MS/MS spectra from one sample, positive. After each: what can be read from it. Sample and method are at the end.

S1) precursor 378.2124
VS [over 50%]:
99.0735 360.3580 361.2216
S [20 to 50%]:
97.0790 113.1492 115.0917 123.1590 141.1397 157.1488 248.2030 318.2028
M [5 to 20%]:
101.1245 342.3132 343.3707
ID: Ion formula probably C17H32NO8+. This scan alone may not settle the call. Eluted at 1178 s.

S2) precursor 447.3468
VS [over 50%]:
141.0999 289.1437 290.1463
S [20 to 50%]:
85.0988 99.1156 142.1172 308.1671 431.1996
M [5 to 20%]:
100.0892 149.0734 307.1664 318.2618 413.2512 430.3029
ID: Ion formula probably C28H47O4+. This scan alone may not settle the call. Some main peaks are unassigned, so the spectrum may be mixed. Eluted at 1179 s.

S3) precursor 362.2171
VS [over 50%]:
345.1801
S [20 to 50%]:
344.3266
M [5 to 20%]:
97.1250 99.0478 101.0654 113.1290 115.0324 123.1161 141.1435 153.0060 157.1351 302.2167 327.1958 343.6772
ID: Ion formula C17H32NO7+; adduct and structure open. This scan alone may not settle the call. Eluted at 1179 s.

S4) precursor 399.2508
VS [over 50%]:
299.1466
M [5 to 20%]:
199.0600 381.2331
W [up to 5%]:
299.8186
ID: Ion formula C18H40O7P+; adduct and structure open. This scan alone may not settle the call. Some main peaks are unassigned, so the spectrum may be mixed. Eluted at 1180 s.

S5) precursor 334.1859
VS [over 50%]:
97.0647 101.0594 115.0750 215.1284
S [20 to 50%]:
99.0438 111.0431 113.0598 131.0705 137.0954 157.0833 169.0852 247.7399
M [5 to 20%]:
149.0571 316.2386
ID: Ion formula probably C15H28NO7+. This spectrum alone may not be enough to confirm it. Eluted at 1181 s.
Peak assignments: m/z 97.0647 C6H9O+; m/z 99.0438 C5H7O2+; m/z 101.0594 C5H9O2+; m/z 111.0431 C6H7O2+; m/z 113.0598 C6H9O2+; m/z 115.0750 C6H11O2+; m/z 131.0705 C6H11O3+; m/z 137.0954 C9H13O+; m/z 169.0852 C9H13O3+; m/z 215.1284 C11H19O4+

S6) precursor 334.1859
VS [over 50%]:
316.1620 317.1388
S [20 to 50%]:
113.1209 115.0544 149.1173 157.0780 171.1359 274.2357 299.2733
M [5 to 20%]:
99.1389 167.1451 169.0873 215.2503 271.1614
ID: By mass alone: 149.1173 C7H17O3+, 115.0544 C9H7+. Eluted at 1182 s.

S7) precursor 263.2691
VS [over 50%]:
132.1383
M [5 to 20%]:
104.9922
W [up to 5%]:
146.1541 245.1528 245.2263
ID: Ion formula probably C14H35N2O2+. Eluted at 1183 s.
Peak assignments: m/z 132.1383 C7H18NO+

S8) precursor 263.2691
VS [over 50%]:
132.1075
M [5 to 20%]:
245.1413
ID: Ion formula probably C14H35N2O2+. This scan alone may not settle the call. Some main peaks are unassigned, so the spectrum may be mixed. Eluted at 1184 s.

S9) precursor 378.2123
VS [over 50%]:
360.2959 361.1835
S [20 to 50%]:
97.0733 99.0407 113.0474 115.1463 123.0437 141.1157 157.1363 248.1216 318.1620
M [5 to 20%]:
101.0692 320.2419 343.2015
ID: Ion formula probably C17H32NO8+. This scan alone may not settle the call. Eluted at 1187 s.

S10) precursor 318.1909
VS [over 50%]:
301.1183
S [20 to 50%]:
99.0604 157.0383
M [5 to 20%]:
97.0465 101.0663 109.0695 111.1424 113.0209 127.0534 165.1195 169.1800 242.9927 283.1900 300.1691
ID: Ion formula C15H28NO6+; adduct and structure open. This scan alone may not settle the call. Some main peaks are unassigned, so the spectrum may be mixed. Eluted at 1190 s.

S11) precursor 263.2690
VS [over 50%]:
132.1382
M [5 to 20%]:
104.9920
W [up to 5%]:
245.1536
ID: Ion formula probably C14H35N2O2+. Eluted at 1191 s.
Peak assignments: m/z 132.1382 C7H18NO+

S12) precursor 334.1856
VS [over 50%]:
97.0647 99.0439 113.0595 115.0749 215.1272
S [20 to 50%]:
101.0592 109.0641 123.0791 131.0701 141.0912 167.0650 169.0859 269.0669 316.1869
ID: Ion formula probably C15H28NO7+. This spectrum alone may not be enough to confirm it. Eluted at 1192 s.
Peak assignments: m/z 97.0647 C6H9O+; m/z 99.0439 C5H7O2+; m/z 101.0592 C5H9O2+; m/z 109.0641 C7H9O+; m/z 113.0595 C6H9O2+; m/z 115.0749 C6H11O2+; m/z 131.0701 C6H11O3+; m/z 141.0912 C8H13O2+; m/z 169.0859 C9H13O3+; m/z 215.1272 C11H19O4+

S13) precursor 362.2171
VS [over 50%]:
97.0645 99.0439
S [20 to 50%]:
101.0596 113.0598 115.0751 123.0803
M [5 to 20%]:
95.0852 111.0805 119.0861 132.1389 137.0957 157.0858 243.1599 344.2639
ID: Likely formula C17H28O7 ([M+NH4]+, ion C17H32NO7+). Eluted at 1197 s.
Peak assignments: m/z 95.0852 C7H11+; m/z 97.0645 C6H9O+; m/z 99.0439 C5H7O2+; m/z 101.0596 C5H9O2+; m/z 111.0805 C7H11O+; m/z 113.0598 C6H9O2+; m/z 115.0751 C6H11O2+; m/z 119.0861 C9H11+; m/z 123.0803 C8H11O+; m/z 137.0957 C9H13O+; m/z 157.0858 C8H13O3+; m/z 243.1599 C13H23O4+

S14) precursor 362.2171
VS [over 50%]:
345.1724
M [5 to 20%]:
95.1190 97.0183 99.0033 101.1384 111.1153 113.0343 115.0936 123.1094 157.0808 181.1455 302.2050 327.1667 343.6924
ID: Ion formula C17H32NO7+; adduct and structure open. This scan alone may not settle the call. Eluted at 1198 s.

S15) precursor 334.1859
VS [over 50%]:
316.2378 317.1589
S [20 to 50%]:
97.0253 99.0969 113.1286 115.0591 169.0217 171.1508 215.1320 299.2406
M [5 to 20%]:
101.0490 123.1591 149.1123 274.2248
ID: Neutral losses: NH3 to 317.1589. Eluted at 1201 s.

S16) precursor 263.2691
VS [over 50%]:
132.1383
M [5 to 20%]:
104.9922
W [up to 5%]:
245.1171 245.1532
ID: Ion formula probably C14H35N2O2+. Eluted at 1201 s.
Peak assignments: m/z 132.1383 C7H18NO+

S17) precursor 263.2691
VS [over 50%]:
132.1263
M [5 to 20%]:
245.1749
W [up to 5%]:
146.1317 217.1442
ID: Ion formula probably C14H35N2O2+. This scan alone may not settle the call. Eluted at 1201 s.

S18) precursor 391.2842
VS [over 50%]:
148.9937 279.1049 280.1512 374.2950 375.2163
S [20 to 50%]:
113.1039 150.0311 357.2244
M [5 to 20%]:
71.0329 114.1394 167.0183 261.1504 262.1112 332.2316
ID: Ion formula probably C24H39O4+. This scan alone may not settle the call. Some main peaks are unassigned, so the spectrum may be mixed. Eluted at 1203 s.

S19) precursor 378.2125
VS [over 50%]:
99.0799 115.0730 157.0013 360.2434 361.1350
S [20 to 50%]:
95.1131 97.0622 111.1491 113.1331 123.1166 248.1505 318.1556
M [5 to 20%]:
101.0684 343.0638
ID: Ion formula probably C17H32NO8+. This scan alone may not settle the call. Eluted at 1205 s.

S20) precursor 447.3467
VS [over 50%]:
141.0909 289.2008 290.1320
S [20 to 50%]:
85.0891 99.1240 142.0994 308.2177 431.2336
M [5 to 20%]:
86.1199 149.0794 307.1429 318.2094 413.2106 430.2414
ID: Ion formula probably C28H47O4+. Some main peaks are unassigned, so the spectrum may be mixed. Eluted at 1205 s.

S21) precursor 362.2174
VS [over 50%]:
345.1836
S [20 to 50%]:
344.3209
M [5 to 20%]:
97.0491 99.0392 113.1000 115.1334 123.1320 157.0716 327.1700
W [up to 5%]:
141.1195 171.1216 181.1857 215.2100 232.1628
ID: Ion formula C17H32NO7+; adduct and structure open. This scan alone may not settle the call. Eluted at 1206 s.

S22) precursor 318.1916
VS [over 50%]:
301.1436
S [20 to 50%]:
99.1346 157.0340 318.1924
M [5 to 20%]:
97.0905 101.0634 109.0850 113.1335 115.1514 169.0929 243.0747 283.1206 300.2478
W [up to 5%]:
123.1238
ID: Ion formula C15H28NO6+; adduct and structure open. This scan alone may not settle the call. Some main peaks are unassigned, so the spectrum may be mixed. Eluted at 1207 s.

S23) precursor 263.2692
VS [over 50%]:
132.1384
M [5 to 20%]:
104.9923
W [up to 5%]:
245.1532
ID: Ion formula probably C14H35N2O2+. Eluted at 1208 s.
Peak assignments: m/z 132.1384 C7H18NO+

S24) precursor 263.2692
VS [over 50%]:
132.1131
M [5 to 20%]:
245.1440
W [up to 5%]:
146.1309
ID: Ion formula probably C14H35N2O2+. This scan alone may not settle the call. Eluted at 1209 s.

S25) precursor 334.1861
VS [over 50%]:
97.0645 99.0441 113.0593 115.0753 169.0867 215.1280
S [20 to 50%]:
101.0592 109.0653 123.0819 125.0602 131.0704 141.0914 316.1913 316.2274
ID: Ion formula probably C15H28NO7+. This spectrum alone may not be enough to confirm it. Eluted at 1209 s.
Peak assignments: m/z 97.0645 C6H9O+; m/z 99.0441 C5H7O2+; m/z 101.0592 C5H9O2+; m/z 109.0653 C7H9O+; m/z 113.0593 C6H9O2+; m/z 115.0753 C6H11O2+; m/z 125.0602 C7H9O2+; m/z 131.0704 C6H11O3+; m/z 141.0914 C8H13O2+; m/z 169.0867 C9H13O3+; m/z 215.1280 C11H19O4+

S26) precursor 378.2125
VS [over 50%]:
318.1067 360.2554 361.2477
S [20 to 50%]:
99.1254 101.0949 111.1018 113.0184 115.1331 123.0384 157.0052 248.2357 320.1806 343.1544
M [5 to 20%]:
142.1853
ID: Ion formula probably C17H32NO8+. This scan alone may not settle the call. Eluted at 1213 s.

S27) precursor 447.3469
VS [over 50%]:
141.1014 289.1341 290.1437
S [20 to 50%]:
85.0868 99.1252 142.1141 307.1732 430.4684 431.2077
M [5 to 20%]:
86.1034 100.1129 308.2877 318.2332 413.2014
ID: Ion formula probably C28H47O4+. This scan alone may not settle the call. Some main peaks are unassigned, so the spectrum may be mixed. Eluted at 1214 s.

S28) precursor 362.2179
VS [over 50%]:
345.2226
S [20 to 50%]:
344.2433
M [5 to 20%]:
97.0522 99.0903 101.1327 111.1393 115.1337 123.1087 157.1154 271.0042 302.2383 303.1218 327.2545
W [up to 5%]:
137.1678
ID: Ion formula C17H32NO7+; adduct and structure open. This scan alone may not settle the call. Eluted at 1215 s.

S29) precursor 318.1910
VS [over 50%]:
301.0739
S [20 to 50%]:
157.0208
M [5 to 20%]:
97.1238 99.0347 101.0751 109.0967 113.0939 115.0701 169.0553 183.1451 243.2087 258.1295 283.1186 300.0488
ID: Ion formula C15H28NO6+; adduct and structure open. This scan alone may not settle the call. Some main peaks are unassigned, so the spectrum may be mixed. Eluted at 1216 s.

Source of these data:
MS platform: LTQ Velos ETD
Run type: blank
Method: LC-MS/MS lipidomics positive mode
Study: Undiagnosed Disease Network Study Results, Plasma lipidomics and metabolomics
